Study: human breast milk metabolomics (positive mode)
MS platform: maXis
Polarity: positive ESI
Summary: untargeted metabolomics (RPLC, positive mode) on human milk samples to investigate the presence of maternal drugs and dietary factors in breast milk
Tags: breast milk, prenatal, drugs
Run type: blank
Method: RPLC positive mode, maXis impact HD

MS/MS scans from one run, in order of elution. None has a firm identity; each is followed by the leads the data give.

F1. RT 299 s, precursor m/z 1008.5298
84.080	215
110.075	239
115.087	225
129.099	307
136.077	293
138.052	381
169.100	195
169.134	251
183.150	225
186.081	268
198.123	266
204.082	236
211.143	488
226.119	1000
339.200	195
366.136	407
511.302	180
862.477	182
Mass differences fit C6H10O4 to 862.477. Fragments with one fitting formula: 115.087 C5H11N2O+, 84.080 C5H10N+. Often a marker: 84.080 (lysine or pipecolate immonium); isomers are possible. No confident formula. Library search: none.

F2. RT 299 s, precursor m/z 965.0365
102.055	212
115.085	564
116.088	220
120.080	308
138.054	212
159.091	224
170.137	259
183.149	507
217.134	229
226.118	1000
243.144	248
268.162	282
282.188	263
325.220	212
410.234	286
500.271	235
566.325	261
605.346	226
Fragments with one fitting formula: 115.085 C5H11N2O+, 102.055 C4H8NO2+. No confident formula. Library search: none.

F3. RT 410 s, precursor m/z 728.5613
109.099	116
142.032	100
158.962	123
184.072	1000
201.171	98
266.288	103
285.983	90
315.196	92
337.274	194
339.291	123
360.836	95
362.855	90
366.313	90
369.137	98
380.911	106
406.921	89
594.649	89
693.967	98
Best ion formula, uncertain: C41H79NO7P+.
Peak formulas, by exact mass: 337.274 = C21H37O3+; 339.291 = C21H39O3+

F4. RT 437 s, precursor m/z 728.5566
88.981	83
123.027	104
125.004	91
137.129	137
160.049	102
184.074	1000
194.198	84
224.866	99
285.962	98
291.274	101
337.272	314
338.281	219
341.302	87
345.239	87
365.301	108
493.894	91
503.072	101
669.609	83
Best ion formula, uncertain: C41H79NO7P+.
Peak formulas, by exact mass: 184.074 = C5H15NO4P+; 337.272 = C21H37O3+; 338.281 = C17H41NO3P+

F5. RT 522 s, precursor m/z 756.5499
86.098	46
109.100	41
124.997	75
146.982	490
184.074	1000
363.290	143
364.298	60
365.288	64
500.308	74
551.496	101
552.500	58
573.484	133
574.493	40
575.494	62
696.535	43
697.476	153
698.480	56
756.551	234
Tentatively the lipid PC 34:3 (C42H79NO8P, [M]+). This scan alone may not settle the call.
Peak formulas, by exact mass: 109.100 = C8H13+; 184.074 = C5H15NO4P+; 363.290 = C23H39O3+; 552.500 = C34H66NO4+; 696.535 = C40H75NO6P+ (C2H4O2 lost); 697.476 = C39H70O8P+ (C3H9N lost); 756.551 = precursor

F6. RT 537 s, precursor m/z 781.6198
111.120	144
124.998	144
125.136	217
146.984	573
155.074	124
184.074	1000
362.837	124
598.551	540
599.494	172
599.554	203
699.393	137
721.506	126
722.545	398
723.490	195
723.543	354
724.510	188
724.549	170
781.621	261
Best ion formula, uncertain: C43H87N2NaO6P+.
Peak formulas, by exact mass: 146.984 = C4H4O4P+; 722.545 = C40H78NNaO6P+ (C3H9N lost); 723.543 = C39H77N2NaO6P+ (C4H10 lost); 781.621 = precursor

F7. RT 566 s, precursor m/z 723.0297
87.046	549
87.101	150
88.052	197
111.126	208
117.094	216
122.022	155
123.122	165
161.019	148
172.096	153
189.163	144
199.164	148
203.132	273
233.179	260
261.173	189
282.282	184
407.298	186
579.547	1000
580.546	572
No confident formula. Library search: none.

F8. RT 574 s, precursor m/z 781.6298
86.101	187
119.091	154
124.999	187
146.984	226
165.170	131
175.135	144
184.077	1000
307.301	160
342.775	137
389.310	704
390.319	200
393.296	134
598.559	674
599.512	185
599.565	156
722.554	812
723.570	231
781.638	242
Mass differences fit C3H9N to 722.554. No confident formula. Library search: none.

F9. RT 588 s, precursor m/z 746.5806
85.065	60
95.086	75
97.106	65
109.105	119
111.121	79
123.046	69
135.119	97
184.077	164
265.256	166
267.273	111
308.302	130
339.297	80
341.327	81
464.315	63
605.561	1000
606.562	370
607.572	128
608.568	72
Mass differences fit C2H8NO4P to 605.561. Fragments with one fitting formula: 95.086 C7H11+. No confident formula. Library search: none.
